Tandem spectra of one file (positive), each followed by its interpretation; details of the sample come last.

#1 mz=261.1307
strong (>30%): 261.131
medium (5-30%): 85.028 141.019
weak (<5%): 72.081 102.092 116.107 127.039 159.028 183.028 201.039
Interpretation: [M+Na]+ of C10H22O6; best candidate, uncertain: pentaethylene glycol, OCCOCCOCCOCCOCCO. This ion alone may not settle the call. Eluted at 3.1 min.

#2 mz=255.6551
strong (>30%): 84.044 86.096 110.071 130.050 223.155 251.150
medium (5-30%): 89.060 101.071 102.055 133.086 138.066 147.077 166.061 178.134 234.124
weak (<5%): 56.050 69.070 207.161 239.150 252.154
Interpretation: No confident formula. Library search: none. Eluted at 3.1 min.

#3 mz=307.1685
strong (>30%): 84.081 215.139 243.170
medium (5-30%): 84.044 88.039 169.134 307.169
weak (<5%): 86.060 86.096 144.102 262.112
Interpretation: Fragments with one fitting formula: 169.134 C9H17N2O+, 88.039 C3H6NO2+, 84.081 C5H10N+, 84.044 C4H6NO+. Formula candidates: C13H27N2O4S+ (score 0.84, explains 96%). If right, neutral C13H26N2O4S, [M+H]+. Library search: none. Eluted at 3.2 min.

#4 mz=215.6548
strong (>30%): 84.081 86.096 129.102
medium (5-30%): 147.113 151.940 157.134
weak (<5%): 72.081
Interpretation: No confident formula. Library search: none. Eluted at 3.2 min.

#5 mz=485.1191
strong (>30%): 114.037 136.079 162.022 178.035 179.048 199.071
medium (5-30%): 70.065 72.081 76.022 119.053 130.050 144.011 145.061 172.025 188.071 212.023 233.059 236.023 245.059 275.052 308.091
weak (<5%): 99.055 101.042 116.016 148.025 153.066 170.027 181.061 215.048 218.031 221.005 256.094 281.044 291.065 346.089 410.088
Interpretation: Tentatively Sulforaphane-glutathione, C[S+]([O-])CCCCN=C(S)SCC(NC(=O)CCC(N)C(=O)O)C(=O)NCC(=O)O or a related isomer (C16H28N4O7S3, [M+H]+). Likely class: Carboxylic acids and derivatives. Eluted at 3.2 min.
Possible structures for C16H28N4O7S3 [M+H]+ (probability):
  68% Sulforaphane-glutathione, C[S+]([O-])CCCCN=C(S)SCC(NC(=O)CCC(N)C(=O)O)C(=O)NCC(=O)O
  32% something else

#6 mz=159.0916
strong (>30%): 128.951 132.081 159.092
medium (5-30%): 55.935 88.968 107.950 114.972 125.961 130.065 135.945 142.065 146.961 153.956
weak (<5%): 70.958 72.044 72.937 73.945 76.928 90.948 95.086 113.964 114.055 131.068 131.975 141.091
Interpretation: Likely inorganic or metal-containing ion. Eluted at 3.2 min.

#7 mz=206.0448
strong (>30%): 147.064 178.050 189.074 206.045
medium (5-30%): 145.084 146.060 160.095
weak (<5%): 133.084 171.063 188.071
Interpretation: Losses from the precursor: CO to 178.050. The ion is C10H8NO4+. A better scan would help confirm this. Eluted at 3.3 min.

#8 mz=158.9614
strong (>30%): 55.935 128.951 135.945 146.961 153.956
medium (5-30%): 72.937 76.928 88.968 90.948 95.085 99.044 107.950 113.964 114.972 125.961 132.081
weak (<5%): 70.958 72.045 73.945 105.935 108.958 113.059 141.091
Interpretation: Likely inorganic or metal-containing ion. Eluted at 3.3 min.

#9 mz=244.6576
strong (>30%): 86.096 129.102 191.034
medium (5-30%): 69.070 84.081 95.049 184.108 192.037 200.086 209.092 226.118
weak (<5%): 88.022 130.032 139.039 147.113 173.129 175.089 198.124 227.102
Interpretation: No confident formula. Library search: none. Eluted at 3.3 min.

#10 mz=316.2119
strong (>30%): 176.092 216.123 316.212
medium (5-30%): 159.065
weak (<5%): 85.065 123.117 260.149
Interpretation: [M+H]+ of C16H29NO5; best candidate, uncertain: COC(=O)CCC(=O)OCCN1C(C)(C)CC(O)CC1(C)C. Eluted at 3.3 min.
Possible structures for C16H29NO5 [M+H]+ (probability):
  66% COC(=O)CCC(=O)OCCN1C(C)(C)CC(O)CC1(C)C
  6% C=C(CC(=O)OC)OOCCN1C(C)(C)CC(O)CC1(C)C
  3% COC(=O)CCC(=O)OCCN1C(C)(C)CCC(O)C1(C)C
  25% something else

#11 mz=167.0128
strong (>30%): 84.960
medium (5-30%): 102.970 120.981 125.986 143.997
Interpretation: Likely inorganic or metal-containing ion. Eluted at 3.4 min.

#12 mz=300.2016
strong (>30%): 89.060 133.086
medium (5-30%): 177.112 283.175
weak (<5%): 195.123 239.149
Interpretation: Losses from the precursor: NH3 to 283.175. Likely Hexaethylene glycol, OCCOCCOCCOCCOCCOCCO (C12H26O7, [M+NH4]+). Likely class: Organooxygen compounds. Eluted at 3.4 min.
Possible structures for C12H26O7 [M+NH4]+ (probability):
  79% Hexaethylene glycol, OCCOCCOCCOCCOCCOCCO
  21% something else

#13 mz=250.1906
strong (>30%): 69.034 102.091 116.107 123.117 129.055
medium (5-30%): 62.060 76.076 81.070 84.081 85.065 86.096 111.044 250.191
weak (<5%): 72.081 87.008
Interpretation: Fragments with one fitting formula: 123.117 C9H15+, 116.107 C6H14NO+, 102.091 C5H12NO+, 84.081 C5H10N+, 81.070 C6H9+, 76.076 C3H10NO+, 69.034 C4H5O+, 62.060 C2H8NO+. No confident formula. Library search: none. Eluted at 3.5 min.

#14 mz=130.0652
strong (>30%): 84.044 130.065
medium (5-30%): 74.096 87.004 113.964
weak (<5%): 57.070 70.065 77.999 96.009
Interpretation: Best ion formula, uncertain: C9H8N+. This spectrum alone may not be enough to confirm it. Eluted at 3.5 min.

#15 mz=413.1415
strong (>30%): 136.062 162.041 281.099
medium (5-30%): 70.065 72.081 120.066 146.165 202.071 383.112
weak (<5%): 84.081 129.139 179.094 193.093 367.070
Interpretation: Losses from the precursor: C5H8O4 to 281.099. Fragments: 281.099 C10H13N6O4+, 202.071 C8H12NO5+, 162.041 C6H4N5O+, 136.062 C5H6N5+, 120.066 C4H10NO3+, 72.081 C4H10N+. Likely N6-Threonylcarbamoyladenosine, CC(O)C(NC(=O)Nc1ncnc2c1ncn2C1OC(CO)C(O)C1O)C(=O)O (C15H20N6O8, [M+H]+). Likely class: Purine nucleosides. Eluted at 3.5 min.
Possible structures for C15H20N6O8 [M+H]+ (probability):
  74% N6-Threonylcarbamoyladenosine, CC(O)C(NC(=O)Nc1ncnc2c1ncn2C1OC(CO)C(O)C1O)C(=O)O
  26% something else

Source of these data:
Organism or sample type: Arabidopsis thaliana
Mass spectrometer: Q Exactive
Genotype: tt4-2 mutant expressing kava SPS2
Title: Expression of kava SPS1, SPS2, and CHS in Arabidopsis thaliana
Tags: kava, Piper methysticum
Accession: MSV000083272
